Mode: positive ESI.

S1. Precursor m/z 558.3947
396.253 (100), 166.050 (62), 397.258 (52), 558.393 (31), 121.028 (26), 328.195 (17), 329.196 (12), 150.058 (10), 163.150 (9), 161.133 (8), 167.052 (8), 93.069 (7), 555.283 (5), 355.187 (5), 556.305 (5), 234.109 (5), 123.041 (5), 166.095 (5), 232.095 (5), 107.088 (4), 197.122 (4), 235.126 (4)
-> Low-mass fragments fit 161.133 C12H17+, 93.069 C7H9+. RT 739 s.

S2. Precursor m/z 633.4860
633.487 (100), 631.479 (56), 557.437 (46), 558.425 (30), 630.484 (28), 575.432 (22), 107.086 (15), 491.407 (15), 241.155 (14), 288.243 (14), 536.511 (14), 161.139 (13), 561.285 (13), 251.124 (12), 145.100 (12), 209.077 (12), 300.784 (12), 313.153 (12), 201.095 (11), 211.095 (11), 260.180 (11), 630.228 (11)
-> Low-mass fragments fit 161.139 C6H17N4O+, 107.086 C8H11+. RT 741 s.

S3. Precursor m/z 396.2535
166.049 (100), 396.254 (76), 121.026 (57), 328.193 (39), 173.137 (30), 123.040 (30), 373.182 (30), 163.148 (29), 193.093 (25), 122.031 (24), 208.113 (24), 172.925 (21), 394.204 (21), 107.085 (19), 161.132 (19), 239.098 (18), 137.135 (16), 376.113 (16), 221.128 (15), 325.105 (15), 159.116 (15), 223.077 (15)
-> Tentative composition C25H34NO3+. Some main peaks are unassigned, so the spectrum may be mixed. RT 742 s.

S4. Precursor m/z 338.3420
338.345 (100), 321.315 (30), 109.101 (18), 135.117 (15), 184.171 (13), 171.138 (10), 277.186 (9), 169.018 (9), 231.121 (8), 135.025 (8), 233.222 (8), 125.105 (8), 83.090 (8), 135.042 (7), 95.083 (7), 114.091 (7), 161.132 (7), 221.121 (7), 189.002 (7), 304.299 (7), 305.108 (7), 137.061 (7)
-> Neutral losses: NH3 to 321.315. Low-mass fragments fit 135.117 C10H15+, 109.101 C8H13+. Ranked ion formulas (unconfirmed): C22H44NO+ (35% of fragment height). RT 742 s.

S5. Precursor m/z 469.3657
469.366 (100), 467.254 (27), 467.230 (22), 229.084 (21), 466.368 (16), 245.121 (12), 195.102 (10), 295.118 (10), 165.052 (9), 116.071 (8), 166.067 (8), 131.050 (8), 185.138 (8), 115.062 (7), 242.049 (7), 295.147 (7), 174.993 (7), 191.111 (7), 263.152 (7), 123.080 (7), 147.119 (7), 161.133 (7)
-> Low-mass fragments fit 161.133 C12H17+, 116.071 C5H10NO2+. RT 743 s.

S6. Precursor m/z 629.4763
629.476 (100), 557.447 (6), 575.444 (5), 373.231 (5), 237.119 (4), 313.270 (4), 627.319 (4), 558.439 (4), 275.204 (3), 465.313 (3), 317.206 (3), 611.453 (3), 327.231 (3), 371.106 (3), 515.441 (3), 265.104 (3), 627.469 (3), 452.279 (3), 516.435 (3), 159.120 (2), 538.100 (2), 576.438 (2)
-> Tentative composition C37H66NaO6+. A better scan would help confirm this. RT 744 s.

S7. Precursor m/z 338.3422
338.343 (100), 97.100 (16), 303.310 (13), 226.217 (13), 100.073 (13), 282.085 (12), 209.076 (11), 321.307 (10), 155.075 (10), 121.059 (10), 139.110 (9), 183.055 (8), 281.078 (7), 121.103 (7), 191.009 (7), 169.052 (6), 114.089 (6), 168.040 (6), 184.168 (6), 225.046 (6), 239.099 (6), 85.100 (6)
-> Tentative composition C22H44NO+. RT 745 s.

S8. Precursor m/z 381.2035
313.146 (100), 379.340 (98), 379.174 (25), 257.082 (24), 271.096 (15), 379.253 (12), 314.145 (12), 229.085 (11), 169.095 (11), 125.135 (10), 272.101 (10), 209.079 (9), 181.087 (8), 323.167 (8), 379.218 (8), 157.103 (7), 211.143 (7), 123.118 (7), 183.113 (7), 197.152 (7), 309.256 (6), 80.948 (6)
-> Tentative composition C22H30NaO4+. RT 745 s.

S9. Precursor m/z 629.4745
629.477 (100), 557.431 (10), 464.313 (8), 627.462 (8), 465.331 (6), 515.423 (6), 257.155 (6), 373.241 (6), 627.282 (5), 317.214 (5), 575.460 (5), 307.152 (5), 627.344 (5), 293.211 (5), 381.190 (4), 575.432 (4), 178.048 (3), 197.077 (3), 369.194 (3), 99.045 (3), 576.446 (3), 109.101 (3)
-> Tentative composition C37H66NaO6+. A better scan would help confirm this. RT 745 s.

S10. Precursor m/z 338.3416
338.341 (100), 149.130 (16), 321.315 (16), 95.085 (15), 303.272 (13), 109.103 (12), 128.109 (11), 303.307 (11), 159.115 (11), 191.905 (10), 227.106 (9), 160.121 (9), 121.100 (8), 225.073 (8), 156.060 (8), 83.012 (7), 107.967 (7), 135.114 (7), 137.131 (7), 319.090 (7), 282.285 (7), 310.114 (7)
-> Tentative composition C22H44NO+. RT 745 s.

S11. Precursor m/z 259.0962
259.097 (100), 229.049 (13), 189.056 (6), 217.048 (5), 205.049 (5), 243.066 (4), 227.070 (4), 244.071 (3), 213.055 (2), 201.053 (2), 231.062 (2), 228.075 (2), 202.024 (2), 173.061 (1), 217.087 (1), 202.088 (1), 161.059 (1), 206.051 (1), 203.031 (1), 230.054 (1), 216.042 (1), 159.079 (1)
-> C15H15O4+; most likely C15H14O4 as [M+H]+. No structure assigned. Class: Coumarins and derivatives. Estimated probability 0.90. RT 746 s.
Ranked candidates for C15H14O4 [M+H]+: Xanthoxyletin, COc1c2c(cc3oc(=O)ccc13)OC(C)(C)C=C2, p=24%; 5-Methoxyseselin, COc1cc2c(c3oc(=O)ccc13)C=CC(C)(C)O2, p=7%; none of these, p=69%
Peak assignments: m/z 259.097 C15H15O4+ (precursor); m/z 243.066 C14H11O4+ (loss of CH4); m/z 229.049 C13H9O4+ (loss of C2H6); m/z 227.070 C14H11O3+ (loss of CH4O); m/z 217.087 C13H13O3+ (loss of C2H2O); m/z 217.048 C12H9O4+ (loss of C3H6); m/z 213.055 C13H9O3+ (loss of C2H6O); m/z 205.049 C11H9O4+ (loss of C4H6); m/z 161.059 C10H9O2+ (loss of C5H6O2)

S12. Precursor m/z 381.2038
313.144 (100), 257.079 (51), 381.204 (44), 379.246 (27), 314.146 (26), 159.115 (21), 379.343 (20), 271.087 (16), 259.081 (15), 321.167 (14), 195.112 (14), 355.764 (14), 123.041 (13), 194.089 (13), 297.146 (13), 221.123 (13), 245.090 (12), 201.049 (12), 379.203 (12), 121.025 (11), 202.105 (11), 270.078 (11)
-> Tentative composition C22H30NaO4+. RT 747 s.

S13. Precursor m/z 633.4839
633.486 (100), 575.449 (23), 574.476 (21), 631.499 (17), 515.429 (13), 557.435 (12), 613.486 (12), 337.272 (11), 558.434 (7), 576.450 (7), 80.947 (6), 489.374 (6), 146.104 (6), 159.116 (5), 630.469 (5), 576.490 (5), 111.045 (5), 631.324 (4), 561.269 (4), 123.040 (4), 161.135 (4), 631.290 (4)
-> Low-mass fragments fit 159.116 C12H15+, 111.045 C6H7O2+. RT 748 s.

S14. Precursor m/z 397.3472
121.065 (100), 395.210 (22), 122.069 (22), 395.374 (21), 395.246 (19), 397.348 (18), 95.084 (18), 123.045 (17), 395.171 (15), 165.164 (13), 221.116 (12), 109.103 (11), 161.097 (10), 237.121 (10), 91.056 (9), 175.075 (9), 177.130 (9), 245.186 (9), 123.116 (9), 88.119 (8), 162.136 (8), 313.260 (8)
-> Tentative composition C28H45O+. RT 750 s.

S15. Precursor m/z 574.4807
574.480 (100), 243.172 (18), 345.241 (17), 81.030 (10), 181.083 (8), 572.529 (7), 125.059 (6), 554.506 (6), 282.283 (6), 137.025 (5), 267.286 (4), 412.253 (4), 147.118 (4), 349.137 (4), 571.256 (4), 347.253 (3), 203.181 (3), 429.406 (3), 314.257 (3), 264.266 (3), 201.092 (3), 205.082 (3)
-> Tentative composition C36H64NO4+. A better scan would help confirm this. RT 751 s.

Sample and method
Source: Citrus sinensis
Instrument: maXis 4G
Preparation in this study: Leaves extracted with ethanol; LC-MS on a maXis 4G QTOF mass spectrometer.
Sample metadata: material: leaf; extract: ethanol; method: maXis 4G LC-MS
Data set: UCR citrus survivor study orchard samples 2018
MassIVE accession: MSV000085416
